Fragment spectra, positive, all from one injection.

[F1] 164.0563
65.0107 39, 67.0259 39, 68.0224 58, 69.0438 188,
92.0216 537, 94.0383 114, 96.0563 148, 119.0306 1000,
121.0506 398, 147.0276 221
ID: Ion formula probably C6H6N5O+. A better scan would help confirm this. Much of the strong signal is not assigned to this ion. RT 177 s.

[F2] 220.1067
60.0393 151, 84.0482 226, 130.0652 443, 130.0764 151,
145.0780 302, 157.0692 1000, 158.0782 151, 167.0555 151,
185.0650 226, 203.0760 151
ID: By mass alone: 130.0652 C9H8N+. RT 177 s.

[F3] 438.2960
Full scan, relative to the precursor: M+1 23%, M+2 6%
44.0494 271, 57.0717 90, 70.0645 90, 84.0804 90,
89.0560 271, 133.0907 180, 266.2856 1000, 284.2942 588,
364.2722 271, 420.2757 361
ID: Likely the lipid LPE O-16:1 (C21H44NO6P, [M+H]+). Confidence 0.74. RT 177 s.
Peaks:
- m/z 44.0494 C2H6N+
- m/z 70.0645 C4H8N+
- m/z 84.0804 C5H10N+
- m/z 266.2856 C18H36N+ (loss of C3H9O6P)
- m/z 284.2942 C18H38NO+ (loss of C3H7O5P)

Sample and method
Source: Homo sapiens
Instrument: ABI Sciex 6600 TripleTOF
Study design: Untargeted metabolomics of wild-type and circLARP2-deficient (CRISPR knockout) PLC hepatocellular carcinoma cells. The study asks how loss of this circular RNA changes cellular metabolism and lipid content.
Material: Cultured cells
Strain: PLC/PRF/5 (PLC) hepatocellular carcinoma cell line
Genotype: wild type
This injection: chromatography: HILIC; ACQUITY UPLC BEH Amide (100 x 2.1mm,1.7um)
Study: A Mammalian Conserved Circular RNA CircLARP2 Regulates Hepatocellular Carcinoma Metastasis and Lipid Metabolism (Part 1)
